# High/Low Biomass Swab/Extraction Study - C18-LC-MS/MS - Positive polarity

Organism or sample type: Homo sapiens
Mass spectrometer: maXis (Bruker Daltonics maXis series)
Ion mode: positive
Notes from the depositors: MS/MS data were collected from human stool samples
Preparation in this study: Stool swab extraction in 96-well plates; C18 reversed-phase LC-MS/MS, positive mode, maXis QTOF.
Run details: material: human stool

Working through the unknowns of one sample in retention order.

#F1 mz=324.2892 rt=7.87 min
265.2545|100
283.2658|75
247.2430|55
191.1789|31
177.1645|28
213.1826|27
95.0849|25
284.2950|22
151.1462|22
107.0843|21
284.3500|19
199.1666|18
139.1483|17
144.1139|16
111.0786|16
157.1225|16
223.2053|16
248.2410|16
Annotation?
Best ion formula, uncertain: C20H38NO2+.
Annotated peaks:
  m/z 95.0849 C7H11+
  m/z 107.0843 C8H11+
  m/z 139.1483 C10H19+
  m/z 157.1225 C9H17O2+
  m/z 177.1645 C13H21+
  m/z 191.1789 C14H23+
  m/z 223.2053 C15H27O+
  m/z 247.2430 C18H31+ (C2H7NO2 lost)
  m/z 265.2545 C18H33O+ (C2H5NO lost)
  m/z 283.2658 C18H35O2+ (C2H3N lost)

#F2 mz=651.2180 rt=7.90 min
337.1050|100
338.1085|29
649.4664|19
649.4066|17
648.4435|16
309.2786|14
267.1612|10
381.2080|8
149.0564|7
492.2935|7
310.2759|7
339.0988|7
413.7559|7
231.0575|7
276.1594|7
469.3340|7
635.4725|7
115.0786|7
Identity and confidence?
[2M+Na]+ of C18H18O5; best candidate, uncertain: Diethylene glycol dibenzoate, O=C(OCCOCCOC(=O)c1ccccc1)c1ccccc1. Another ion of the same compound would help confirm this.
Annotated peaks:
  m/z 149.0564 C7H10NaO2+
  m/z 267.1612 C15H23O4+
  m/z 381.2080 C24H29O4+

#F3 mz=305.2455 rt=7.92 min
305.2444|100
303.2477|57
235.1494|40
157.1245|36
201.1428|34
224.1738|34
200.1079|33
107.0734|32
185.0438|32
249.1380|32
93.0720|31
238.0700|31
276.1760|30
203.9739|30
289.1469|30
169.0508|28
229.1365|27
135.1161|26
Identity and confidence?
Best ion formula, uncertain: C18H34NaO2+. Another ion of the same compound would help confirm this. Some main peaks are unassigned, so the spectrum may be mixed.

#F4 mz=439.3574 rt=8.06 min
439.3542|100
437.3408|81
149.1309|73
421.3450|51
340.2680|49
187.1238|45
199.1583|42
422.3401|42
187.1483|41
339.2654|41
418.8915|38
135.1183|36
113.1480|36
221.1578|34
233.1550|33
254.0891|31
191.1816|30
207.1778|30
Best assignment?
Best ion formula, uncertain: C30H47O2+. Some main peaks are unassigned, so the spectrum may be mixed.

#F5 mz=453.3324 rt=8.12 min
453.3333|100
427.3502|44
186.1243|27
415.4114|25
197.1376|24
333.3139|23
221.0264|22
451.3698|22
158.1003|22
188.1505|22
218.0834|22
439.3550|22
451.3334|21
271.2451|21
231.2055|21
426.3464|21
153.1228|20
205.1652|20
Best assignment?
Best ion formula, uncertain: C30H45O3+. This scan alone may not settle the call. Some main peaks are unassigned, so the spectrum may be mixed.

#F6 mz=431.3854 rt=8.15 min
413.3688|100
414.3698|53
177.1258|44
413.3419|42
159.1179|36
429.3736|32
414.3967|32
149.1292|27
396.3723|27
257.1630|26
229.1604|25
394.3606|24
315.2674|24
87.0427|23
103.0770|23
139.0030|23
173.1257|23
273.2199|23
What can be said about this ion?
By mass alone: 159.1179 C12H15+, 103.0770 C5H11O2+, 87.0427 C4H7O2+.

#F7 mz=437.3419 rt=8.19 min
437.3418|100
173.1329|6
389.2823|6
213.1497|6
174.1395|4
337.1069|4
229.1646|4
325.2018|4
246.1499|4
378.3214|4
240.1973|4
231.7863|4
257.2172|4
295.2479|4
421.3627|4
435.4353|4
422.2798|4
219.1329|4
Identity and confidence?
Best ion formula, uncertain: C30H45O2+. This scan alone may not settle the call.

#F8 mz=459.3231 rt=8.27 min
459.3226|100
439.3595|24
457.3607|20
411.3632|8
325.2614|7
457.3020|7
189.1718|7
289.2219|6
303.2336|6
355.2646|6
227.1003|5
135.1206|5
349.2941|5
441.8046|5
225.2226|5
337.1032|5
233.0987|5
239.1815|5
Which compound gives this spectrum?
Best ion formula, uncertain: C30H44NaO2+. Another ion of the same compound would help confirm this.

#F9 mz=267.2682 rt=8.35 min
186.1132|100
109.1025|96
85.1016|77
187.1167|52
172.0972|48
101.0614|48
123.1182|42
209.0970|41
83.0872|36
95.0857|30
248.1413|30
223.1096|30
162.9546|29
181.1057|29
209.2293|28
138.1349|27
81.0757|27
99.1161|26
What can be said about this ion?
Best ion formula, uncertain: C18H35O+. Some main peaks are unassigned, so the spectrum may be mixed.

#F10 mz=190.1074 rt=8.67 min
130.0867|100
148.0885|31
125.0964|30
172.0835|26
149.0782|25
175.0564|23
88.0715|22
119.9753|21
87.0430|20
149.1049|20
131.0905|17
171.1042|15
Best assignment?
Precursor loses C2H4O2 to 130.0867. By mass alone: 87.0430 C4H7O2+.

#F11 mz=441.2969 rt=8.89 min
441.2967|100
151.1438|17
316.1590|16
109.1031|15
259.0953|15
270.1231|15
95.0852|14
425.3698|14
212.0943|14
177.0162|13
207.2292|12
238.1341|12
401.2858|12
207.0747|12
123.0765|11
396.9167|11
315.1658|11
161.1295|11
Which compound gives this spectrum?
Best ion formula, uncertain: C26H42NaO4+. Another ion of the same compound would help confirm this.

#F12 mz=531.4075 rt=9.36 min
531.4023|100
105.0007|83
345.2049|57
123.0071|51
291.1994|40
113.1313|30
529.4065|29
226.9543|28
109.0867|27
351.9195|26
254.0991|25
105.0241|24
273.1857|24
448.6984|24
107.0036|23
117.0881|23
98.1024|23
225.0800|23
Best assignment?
By mass alone: 113.1313 C8H17+.

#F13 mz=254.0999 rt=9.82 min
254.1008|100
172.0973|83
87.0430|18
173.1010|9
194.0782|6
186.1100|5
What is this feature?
[M+Na]+ of C10H17NO5; best candidate, uncertain: 2-[acetyl(2-acetyloxyethyl)amino]ethyl acetate, CC(=O)OCCN(CCOC(C)=O)C(C)=O. Class: Carboxylic acids and derivatives. This scan alone may not settle the call.
Annotated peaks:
  m/z 87.0430 C4H7O2+
  m/z 172.0973 C8H14NO3+ (C2H3NaO2 lost)
  m/z 194.0782 C8H13NNaO3+ (C2H4O2 lost)
  m/z 254.1008 precursor
Structure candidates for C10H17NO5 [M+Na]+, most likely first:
  2-[acetyl(2-acetyloxyethyl)amino]ethyl acetate, CC(=O)OCCN(CCOC(C)=O)C(C)=O (55%)
  other (45%)

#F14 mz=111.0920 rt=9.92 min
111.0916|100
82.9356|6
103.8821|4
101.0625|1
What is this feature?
Best ion formula, uncertain: C6H11N2+.

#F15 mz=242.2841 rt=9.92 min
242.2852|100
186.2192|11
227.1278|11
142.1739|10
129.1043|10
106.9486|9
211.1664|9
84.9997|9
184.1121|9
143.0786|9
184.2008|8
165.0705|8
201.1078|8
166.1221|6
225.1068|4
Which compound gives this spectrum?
Best ion formula, uncertain: C16H36N+. This scan alone may not settle the call.

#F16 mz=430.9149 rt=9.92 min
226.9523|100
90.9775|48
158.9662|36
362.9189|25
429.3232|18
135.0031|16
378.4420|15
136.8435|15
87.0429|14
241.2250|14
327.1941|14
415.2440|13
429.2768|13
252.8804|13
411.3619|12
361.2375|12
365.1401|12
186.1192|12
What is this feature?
Reads as inorganic or metal-containing ion. This scan alone may not settle the call.

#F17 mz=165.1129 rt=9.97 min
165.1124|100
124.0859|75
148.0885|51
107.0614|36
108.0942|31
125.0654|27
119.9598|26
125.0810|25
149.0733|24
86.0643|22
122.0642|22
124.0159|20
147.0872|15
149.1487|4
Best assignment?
Composition C8H13N4+; not identified further. This scan alone may not settle the call.
Annotated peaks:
  m/z 107.0614 C6H7N2+ (C2H6N2 lost)
  m/z 124.0859 C6H10N3+ (C2H3N lost)
  m/z 125.0810 C5H9N4+ (C3H4 lost)
  m/z 148.0885 C8H10N3+ (NH3 lost)
  m/z 165.1124 precursor

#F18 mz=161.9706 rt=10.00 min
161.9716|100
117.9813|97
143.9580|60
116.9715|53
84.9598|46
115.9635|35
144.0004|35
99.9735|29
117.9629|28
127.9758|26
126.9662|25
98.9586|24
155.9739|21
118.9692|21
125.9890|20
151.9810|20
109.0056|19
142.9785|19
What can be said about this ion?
Precursor loses CO2 to 117.9813.
